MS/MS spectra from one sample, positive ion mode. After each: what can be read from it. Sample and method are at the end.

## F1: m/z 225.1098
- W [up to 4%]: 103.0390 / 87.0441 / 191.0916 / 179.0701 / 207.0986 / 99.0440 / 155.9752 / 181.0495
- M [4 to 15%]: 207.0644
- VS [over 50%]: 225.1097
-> Precursor loses H2O to 207.0986. Small ions: 103.0390 C4H7O3+, 87.0441 C4H7O2+. It comes off at 32 s.

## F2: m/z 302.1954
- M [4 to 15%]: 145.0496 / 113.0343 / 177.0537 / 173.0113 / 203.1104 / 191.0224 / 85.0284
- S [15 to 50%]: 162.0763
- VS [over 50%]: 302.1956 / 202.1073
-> [M+H]+ of C15H27NO5; best candidate, uncertain: CC1(C)CC(OC(=O)CCC(=O)O)CC(C)(C)N1CCO. A better scan would help confirm this. It comes off at 33 s.
Candidates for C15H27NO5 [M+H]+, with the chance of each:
- 0.57 CC1(C)CC(OC(=O)CCC(=O)O)CC(C)(C)N1CCO
- 0.43 none of these
Fragment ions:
- 85.0284 C4H5O2+
- 145.0496 C6H9O4+
- 162.0763 C6H12NO4+
- 202.1073 C9H16NO4+
- 302.1956 precursor

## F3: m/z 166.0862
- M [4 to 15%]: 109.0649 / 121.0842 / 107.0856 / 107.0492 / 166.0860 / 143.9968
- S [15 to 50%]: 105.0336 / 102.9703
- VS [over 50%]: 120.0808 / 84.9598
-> Likely Phenylalanine, NC(Cc1ccccc1)C(=O)O (C9H11NO2, [M+H]+). It comes off at 33 s.
Candidates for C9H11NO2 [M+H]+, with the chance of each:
- 0.81 Phenylalanine, NC(Cc1ccccc1)C(=O)O
- 0.19 none of these
Fragment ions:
- 105.0336 C7H5O+
- 107.0492 C7H7O+
- 107.0856 C8H11+
- 109.0649 C7H9O+
- 120.0808 C8H10N+ phenylalanine immonium
- 166.0860 precursor

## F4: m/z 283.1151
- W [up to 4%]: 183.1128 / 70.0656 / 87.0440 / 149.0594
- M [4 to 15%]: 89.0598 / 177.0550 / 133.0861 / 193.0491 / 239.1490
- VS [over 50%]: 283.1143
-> Small ions: 133.0861 C6H13O3+, 89.0598 C4H9O2+, 87.0440 C4H7O2+, 70.0656 C4H8N+. Commonly read as 133.0861 (polyethylene glycol unit), 89.0598 (polyethylene glycol unit), 70.0656 (proline immonium), though other structures fit. It comes off at 33 s.

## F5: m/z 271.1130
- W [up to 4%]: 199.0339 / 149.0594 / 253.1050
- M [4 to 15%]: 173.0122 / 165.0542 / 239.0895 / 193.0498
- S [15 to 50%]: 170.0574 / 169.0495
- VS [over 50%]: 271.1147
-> No confident match or formula. It comes off at 33 s.

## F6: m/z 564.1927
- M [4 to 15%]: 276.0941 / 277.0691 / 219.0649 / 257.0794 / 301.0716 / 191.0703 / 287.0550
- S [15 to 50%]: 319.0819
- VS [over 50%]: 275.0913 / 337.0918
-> C23H34NO15+; most likely C23H30O15 as [M+NH4]+. No structure assigned. It comes off at 34 s.
Fragment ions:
- 191.0703 C11H11O3+
- 219.0649 C12H11O4+
- 275.0913 C15H15O5+
- 287.0550 C15H11O6+
- 301.0716 C16H13O6+
- 337.0918 C16H17O8+

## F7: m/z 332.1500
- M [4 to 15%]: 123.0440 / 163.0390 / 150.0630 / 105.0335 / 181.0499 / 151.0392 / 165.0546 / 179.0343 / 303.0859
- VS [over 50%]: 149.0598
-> [M+NH4]+ of C18H18O5; best candidate, uncertain: Diethylene glycol dibenzoate, O=C(OCCOCCOC(=O)c1ccccc1)c1ccccc1. Class: Benzene and substituted derivatives. It comes off at 34 s.
Candidates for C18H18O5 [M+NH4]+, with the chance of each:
- 0.67 Diethylene glycol dibenzoate, O=C(OCCOCCOC(=O)c1ccccc1)c1ccccc1
- 0.33 none of these
Fragment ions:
- 105.0335 C7H5O+
- 123.0440 C7H7O2+
- 149.0598 C9H9O2+
- 151.0392 C8H7O3+
- 163.0390 C9H7O3+
- 165.0546 C9H9O3+
- 179.0343 C9H7O4+
- 181.0499 C9H9O4+

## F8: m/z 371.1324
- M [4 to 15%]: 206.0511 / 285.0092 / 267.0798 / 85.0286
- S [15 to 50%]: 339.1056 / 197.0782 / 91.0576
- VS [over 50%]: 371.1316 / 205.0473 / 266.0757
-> Precursor loses CH4O to 339.1056. Small ions: 85.0286 C4H5O2+. It comes off at 34 s.

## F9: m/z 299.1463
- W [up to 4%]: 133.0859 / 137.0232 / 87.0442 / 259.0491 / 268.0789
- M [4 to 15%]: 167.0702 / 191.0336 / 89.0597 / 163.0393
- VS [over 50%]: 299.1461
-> Small ions: 89.0597 C4H9O2+, 87.0442 C4H7O2+. Commonly read as 89.0597 (polyethylene glycol unit), though other structures fit. It comes off at 35 s.

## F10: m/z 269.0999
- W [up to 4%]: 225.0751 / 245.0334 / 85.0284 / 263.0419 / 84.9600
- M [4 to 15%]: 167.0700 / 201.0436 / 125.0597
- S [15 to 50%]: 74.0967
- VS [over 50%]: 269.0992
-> Small ions: 85.0284 C4H5O2+, 74.0967 C4H12N+. It comes off at 35 s.

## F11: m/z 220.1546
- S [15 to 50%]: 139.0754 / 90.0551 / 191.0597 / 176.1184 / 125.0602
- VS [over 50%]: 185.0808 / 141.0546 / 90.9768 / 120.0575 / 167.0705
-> Small ions: 90.0551 C3H8NO2+. It comes off at 35 s.

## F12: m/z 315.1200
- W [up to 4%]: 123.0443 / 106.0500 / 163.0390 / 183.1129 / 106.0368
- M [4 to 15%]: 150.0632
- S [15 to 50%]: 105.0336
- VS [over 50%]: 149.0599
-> Ranked ion formulas (unconfirmed): C13H19N2O7+ (score 0.09, explains 100%). It comes off at 36 s.

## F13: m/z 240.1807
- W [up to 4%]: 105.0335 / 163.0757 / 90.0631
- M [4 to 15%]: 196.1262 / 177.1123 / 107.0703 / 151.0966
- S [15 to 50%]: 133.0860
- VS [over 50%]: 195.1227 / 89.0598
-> Likely 3,6,9,12-Tetraoxatetradecan-1-ol, CCOCCOCCOCCOCCO (C10H22O5, [M+NH4]+). Class: Organooxygen compounds. It comes off at 36 s.
Candidates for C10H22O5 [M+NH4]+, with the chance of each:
- 0.73 3,6,9,12-Tetraoxatetradecan-1-ol, CCOCCOCCOCCOCCO
- 0.27 none of these
Fragment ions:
- 89.0598 C4H9O2+
- 107.0703 C4H11O3+ from *OCCOCCO
- 151.0966 C6H15O4+ from *OCCOCCOCCO
- 177.1123 C8H17O4+
- 195.1227 C8H19O5+

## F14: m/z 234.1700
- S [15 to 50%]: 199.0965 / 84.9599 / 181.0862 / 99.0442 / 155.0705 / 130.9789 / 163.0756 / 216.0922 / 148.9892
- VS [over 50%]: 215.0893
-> C11H24NO4+; most likely C11H20O4 as [M+NH4]+. No structure assigned. Some main peaks are unassigned, so the spectrum may be mixed. It comes off at 36 s.

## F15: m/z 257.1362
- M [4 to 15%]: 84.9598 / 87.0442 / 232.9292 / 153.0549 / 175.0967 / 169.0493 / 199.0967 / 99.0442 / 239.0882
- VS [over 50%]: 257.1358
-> Small ions: 87.0442 C4H7O2+. It comes off at 36 s.

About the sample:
Source: Homo sapiens
Instrument: Q Exactive
Extract: ethanol-water (9:1)
Time: day 4
Material: arm skin swab
Method: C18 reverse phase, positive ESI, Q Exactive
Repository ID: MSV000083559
